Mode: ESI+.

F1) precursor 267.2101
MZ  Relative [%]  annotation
73.0286  21
89.0597  18
95.0854  8  C7H11+
141.0696  8  C11H9+
157.1012  7  C12H13+
169.1012  10  C13H13+
171.1169  9  C13H15+
183.1169  15  C14H15+
185.1325  14  C14H17+
197.1324  14  C15H17+
199.1482  8  C15H19+
211.1481  11  C16H19+
225.1634  10  C17H21+
267.2102  100  precursor
Call: Ion formula C20H27+; adduct and structure open. A better scan would help confirm this. RT 276 s.

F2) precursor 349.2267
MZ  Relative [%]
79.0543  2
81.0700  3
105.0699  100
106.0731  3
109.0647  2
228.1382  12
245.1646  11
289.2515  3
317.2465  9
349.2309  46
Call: Fragments with one fitting formula: 105.0699 C8H9+. Candidate ion formulas, none certain: C23H29N2O+ (84% of fragment height). RT 276 s.

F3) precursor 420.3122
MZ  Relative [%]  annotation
67.0545  53  C5H7+
69.0701  48  C5H9+
76.0395  46  C2H6NO2+
79.0545  40  C6H7+
81.0700  68  C6H9+
91.0542  47  C7H7+
93.0699  52  C7H9+
95.0855  67  C7H11+
105.0698  65  C8H9+
119.0855  47  C9H11+
126.0219  100
131.0854  45  C10H11+
133.0605  69
133.1009  41  C10H13+
Call: Ion formula probably C25H42NO4+. A better scan would help confirm this. RT 276 s.

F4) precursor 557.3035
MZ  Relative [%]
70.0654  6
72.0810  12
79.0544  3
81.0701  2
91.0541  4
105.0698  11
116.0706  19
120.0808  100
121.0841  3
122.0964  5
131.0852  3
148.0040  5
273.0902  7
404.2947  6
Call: Fragments with one fitting formula: 122.0964 C8H12N+, 120.0808 C8H10N+, 116.0706 C5H10NO2+, 105.0698 C8H9+, 72.0810 C4H10N+, 70.0654 C4H8N+. Possible markers: 120.0808 (phenylalanine immonium). Candidate ion formulas, none certain: C31H45N2O5S+ (92% of fragment height). RT 277 s.

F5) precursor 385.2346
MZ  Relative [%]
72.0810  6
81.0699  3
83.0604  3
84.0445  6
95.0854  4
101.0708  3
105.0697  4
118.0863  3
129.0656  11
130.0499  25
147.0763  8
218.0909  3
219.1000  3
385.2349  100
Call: Ion formula probably C22H34NaO4+. RT 277 s.

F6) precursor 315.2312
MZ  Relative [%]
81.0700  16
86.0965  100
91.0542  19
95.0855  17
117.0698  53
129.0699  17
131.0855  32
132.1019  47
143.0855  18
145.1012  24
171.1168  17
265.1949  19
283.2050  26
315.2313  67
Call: Losses from the precursor: CH4O to 283.2050. Fragments with one fitting formula: 171.1168 C13H15+, 145.1012 C11H13+, 143.0855 C11H11+, 131.0855 C10H11+, 129.0699 C10H9+, 117.0698 C9H9+, 95.0855 C7H11+, 91.0542 C7H7+, 86.0965 C5H12N+, 81.0700 C6H9+. Possible markers: 91.0542 (benzyl or tropylium), 86.0965 (leucine or isoleucine immonium). RT 280 s.

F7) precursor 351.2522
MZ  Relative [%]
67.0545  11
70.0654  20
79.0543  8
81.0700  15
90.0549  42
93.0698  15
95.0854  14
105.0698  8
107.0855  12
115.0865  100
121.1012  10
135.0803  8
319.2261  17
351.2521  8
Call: Losses from the precursor: CH4O to 319.2261. Fragments with one fitting formula: 135.0803 C9H11O+, 121.1012 C9H13+, 115.0865 C5H11N2O+, 107.0855 C8H11+, 105.0698 C8H9+, 95.0854 C7H11+, 93.0698 C7H9+, 90.0549 C3H8NO2+, 81.0700 C6H9+, 79.0543 C6H7+, 70.0654 C4H8N+, 67.0545 C5H7+. Possible markers: 70.0654 (proline immonium). RT 281 s.

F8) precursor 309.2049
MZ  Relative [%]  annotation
81.0699  7  C6H9+
111.0440  14  C6H7O2+
135.1167  5  C10H15+
137.0596  100  C8H9O2+
147.1167  5  C11H15+
149.0961  4
161.0959  6  C11H13O+
175.1115  5  C12H15O+
203.1794  9  C15H23+
231.1742  14  C16H23O+
249.1845  13  C16H25O2+
277.1791  58  C17H25O3+
278.1823  5
295.1895  11  C17H27O4+
Call: Likely formula C18H28O4 ([M+H]+, ion C18H29O4+). RT 283 s.

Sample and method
Source given for the study: environmental samples
Mass spectrometer: Q Exactive
Preparation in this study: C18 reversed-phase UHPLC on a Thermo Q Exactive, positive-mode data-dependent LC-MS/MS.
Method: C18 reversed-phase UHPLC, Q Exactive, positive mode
Dataset: EMP 500 Metabolomics
